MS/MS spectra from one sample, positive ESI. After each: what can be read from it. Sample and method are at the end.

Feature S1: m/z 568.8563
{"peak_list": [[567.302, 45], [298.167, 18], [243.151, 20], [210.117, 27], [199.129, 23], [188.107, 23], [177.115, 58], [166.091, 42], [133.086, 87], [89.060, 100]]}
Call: Fragments with one fitting formula: 133.086 C6H13O3+, 89.060 C4H9O2+. RT 3.5 min.

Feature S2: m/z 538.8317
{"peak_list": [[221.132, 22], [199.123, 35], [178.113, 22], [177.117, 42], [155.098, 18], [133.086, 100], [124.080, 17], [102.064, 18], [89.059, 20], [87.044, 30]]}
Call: Fragments with one fitting formula: 133.086 C6H13O3+, 89.059 C4H9O2+, 87.044 C4H7O2+. RT 3.5 min.

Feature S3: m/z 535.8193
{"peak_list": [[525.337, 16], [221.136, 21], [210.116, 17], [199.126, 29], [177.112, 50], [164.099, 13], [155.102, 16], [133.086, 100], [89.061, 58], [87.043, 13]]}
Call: Fragments with one fitting formula: 133.086 C6H13O3+, 87.043 C4H7O2+. RT 3.5 min.

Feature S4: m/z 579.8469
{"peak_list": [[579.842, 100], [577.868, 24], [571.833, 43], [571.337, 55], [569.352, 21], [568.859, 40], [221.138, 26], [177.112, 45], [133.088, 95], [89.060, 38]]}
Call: Fragments with one fitting formula: 89.060 C4H9O2+. RT 3.5 min.

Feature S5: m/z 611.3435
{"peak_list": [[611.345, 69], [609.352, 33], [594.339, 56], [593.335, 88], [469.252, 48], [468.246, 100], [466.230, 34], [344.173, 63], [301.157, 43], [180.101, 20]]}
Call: Ion formula probably C33H47N4O7+. RT 3.5 min.
Candidates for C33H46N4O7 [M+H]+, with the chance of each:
  CCC1C(C=C2NC(Cc3[nH]c(CC4NC(=O)C(C(C)O)=C4C)c(C)c3CCC(=O)O)=C(CCC(=O)O)C2C)NC(=O)C1C 0.07
  CCC1=C(C)C(Cc2[nH]c(Cc3[nH]c(CC4NC(O)C(C)C4CC)c(C)c3CCC(=O)O)c(CCC(=O)O)c2CO)=NC1=O 0.04
  CCC1=C(C)C(Cc2[nH]c(Cc3[nH]c(CC4NC(O)C(C)C4CC)c(C)c3CCC(=O)O)c(CC(O)C(=O)O)c2C)=NC1=O 0.03
  something else 0.86
Peak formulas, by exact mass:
  180.101: C10H14NO2+
  301.157: C22H21O+
  344.173: C19H24N2O4+•
  466.230: C26H32N3O5+
  468.246: C26H34N3O5+
  593.335: C33H45N4O6+ (H2O lost)
  594.339: C33H46N4O6+•
  611.345: C33H47N4O7+ (precursor)

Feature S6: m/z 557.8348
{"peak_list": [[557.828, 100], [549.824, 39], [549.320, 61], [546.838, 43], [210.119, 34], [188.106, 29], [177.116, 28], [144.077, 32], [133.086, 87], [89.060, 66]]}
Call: Fragments with one fitting formula: 133.086 C6H13O3+, 89.060 C4H9O2+. RT 3.5 min.

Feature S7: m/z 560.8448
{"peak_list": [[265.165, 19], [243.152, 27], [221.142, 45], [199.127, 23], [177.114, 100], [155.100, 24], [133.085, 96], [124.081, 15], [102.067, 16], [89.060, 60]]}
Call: Fragments with one fitting formula: 89.060 C4H9O2+. RT 3.5 min.

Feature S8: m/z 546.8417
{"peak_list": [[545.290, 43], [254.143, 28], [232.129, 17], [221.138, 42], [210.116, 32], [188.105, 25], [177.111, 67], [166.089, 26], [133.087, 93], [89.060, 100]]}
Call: Fragments with one fitting formula: 89.060 C4H9O2+. RT 3.5 min.

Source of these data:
Source: Homo sapiens
Mass spectrometer: maXis
Preparation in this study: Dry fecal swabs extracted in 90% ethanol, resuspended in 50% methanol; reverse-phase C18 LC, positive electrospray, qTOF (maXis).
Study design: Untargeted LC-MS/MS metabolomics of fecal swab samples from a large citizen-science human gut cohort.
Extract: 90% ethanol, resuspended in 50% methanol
Material: feces
Clinical group: healthy
Project: AmericanGut3K dataset
